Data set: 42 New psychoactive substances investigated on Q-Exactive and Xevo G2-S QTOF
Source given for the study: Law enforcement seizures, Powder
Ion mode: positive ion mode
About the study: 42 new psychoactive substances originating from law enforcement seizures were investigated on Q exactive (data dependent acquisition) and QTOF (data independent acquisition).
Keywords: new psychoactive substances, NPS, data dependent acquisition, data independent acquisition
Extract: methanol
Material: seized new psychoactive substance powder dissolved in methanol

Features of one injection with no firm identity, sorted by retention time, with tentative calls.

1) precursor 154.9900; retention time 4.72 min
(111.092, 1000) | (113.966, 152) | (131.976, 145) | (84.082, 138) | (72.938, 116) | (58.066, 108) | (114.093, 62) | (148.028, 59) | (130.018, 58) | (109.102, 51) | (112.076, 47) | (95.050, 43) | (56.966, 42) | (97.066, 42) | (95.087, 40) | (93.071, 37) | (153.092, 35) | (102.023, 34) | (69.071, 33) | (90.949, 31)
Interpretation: No annotation.

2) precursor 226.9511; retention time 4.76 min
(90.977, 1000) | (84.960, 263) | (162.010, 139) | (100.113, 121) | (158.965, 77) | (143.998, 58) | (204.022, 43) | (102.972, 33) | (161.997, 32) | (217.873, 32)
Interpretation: Likely inorganic or metal-containing ion. (p = 0.80)

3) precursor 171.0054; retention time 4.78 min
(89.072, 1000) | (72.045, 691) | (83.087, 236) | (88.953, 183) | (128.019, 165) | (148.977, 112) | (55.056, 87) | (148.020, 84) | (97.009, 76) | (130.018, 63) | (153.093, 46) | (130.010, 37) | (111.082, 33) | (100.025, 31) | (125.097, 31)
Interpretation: No confident match or formula.

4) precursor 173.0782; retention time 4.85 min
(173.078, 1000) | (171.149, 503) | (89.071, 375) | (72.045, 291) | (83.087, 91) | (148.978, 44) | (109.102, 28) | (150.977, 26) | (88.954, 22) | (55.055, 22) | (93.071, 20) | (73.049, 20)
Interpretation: Unassigned.

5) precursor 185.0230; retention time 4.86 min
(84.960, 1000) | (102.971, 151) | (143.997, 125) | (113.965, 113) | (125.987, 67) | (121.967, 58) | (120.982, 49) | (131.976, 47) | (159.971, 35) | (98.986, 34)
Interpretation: Reads as calcium adduct ion (CaC6H8N3Na+). (p = 0.73)

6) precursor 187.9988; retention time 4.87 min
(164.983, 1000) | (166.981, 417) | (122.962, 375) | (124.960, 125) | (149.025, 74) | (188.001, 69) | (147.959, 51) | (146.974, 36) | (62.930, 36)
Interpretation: Likely inorganic or metal-containing ion. (p = 0.80)

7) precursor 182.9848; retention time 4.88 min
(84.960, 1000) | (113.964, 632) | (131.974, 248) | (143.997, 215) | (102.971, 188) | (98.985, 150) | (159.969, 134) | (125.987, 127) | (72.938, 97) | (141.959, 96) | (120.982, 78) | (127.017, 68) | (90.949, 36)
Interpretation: Likely inorganic or metal-containing ion. This scan alone may not settle the call. (p = 0.78)

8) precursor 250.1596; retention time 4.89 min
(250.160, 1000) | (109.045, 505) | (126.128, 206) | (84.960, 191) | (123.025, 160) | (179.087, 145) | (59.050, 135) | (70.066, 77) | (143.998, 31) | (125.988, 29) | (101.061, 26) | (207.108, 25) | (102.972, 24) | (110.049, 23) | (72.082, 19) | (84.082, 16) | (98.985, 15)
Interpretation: Tentatively 1-(4-fluorophenyl)-2-pyrrolidin-1-ylpentan-1-one, CCCC(C(=O)c1ccc(F)cc1)N1CCCC1 or a related isomer (C15H20FNO, [M+H]+). (p = 0.52).
Ranked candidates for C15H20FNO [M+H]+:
  1-(4-fluorophenyl)-2-pyrrolidin-1-ylpentan-1-one, CCCC(C(=O)c1ccc(F)cc1)N1CCCC1 39%
  1-(3-fluorophenyl)-2-pyrrolidin-1-ylpentan-1-one, CCCC(C(=O)c1cccc(F)c1)N1CCCC1 6%
  other 55%
Fragment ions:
  59.050 C3H7O+
  70.066 C4H8N+
  109.045 C7H6F+
  126.128 C8H16N+
  179.087 C11H12FO+ (C4H9N lost)
  250.160 precursor

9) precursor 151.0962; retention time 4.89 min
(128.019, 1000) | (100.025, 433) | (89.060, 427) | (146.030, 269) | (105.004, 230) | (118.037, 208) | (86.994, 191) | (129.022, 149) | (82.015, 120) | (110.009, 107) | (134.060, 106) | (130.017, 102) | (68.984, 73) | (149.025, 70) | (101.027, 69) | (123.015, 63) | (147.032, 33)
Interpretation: Composition C6H15O4+; not identified further. Some main peaks are unassigned, so the spectrum may be mixed.

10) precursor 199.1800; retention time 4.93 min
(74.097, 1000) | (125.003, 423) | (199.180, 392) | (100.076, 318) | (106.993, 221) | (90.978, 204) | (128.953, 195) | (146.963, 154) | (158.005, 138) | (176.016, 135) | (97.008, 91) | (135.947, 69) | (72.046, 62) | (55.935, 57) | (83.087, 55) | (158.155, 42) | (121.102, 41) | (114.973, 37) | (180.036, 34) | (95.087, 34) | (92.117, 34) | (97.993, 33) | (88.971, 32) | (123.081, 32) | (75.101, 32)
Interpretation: C11H23N2O+; most likely C11H22N2O as [M+H]+. No structure assigned.

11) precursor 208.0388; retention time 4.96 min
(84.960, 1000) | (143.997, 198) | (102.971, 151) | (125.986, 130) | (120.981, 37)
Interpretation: Reads as calcium adduct ion (CaC7H10N3O2+). (p = 0.80)

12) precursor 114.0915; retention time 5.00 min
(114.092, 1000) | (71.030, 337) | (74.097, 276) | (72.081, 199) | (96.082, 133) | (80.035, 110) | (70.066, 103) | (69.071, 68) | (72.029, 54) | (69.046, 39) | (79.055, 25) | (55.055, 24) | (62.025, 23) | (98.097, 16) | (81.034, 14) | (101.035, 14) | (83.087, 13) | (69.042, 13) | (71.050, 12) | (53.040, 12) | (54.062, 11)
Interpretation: C6H12NO+; most likely C6H11NO as [M+H]+. No structure assigned. (p = 0.97).
Ranked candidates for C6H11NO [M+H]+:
  Caprolactam, OC1=NCCCCC1 39%
  azepan-4-one, O=C1CCCNCC1 3%
  2-Acetylpyrrolidine, CC(=O)C1CCCN1 3%
  other 55%
Fragment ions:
  55.055 C4H7+ (C2H5NO lost)
  69.071 C5H9+ (CH3NO lost)
  70.066 C4H8N+ (C2H4O lost)
  72.081 C4H10N+ (C2H2O lost)
  79.055 C6H7+ (H2O + NH3 lost)
  96.082 C6H10N+ (H2O lost)
  114.092 precursor

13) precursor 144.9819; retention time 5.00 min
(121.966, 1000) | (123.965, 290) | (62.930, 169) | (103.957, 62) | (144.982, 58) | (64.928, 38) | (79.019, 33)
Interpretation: Likely inorganic or metal-containing ion. (p = 0.80)

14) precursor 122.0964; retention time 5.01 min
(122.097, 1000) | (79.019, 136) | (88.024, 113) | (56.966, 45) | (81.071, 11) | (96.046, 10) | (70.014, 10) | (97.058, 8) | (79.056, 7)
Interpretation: Composition C8H12N+; not identified further. This scan alone may not settle the call.

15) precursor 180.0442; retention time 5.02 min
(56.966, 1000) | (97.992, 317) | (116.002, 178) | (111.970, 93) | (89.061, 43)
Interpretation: Reads as calcium adduct ion (CaC6H10N3O+). (p = 0.90)

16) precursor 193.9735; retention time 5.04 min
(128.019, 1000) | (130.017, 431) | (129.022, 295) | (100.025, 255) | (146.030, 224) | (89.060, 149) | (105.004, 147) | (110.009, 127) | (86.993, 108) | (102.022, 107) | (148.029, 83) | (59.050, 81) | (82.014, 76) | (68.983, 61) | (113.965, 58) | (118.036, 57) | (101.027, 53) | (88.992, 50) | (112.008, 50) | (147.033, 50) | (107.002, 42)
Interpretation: Unassigned.

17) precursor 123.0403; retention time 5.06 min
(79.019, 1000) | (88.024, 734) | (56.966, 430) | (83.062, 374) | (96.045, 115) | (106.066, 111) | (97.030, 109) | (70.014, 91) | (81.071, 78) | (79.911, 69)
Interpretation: Not annotated.

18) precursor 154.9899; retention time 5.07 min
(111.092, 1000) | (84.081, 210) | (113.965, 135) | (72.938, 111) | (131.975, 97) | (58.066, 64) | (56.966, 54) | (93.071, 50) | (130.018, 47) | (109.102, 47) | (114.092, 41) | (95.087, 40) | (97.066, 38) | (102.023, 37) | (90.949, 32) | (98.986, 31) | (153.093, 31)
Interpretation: Unknown.

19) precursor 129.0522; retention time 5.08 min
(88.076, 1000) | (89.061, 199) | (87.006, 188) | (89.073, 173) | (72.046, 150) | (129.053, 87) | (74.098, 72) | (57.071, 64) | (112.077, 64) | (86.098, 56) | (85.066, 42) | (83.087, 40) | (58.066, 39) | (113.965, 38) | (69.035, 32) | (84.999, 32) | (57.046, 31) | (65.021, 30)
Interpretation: Precursor loses C3H6 to 87.006. By mass alone: 89.061 C4H9O2+, 57.071 C4H9+. Possible markers: 89.061 (polyethylene glycol unit).
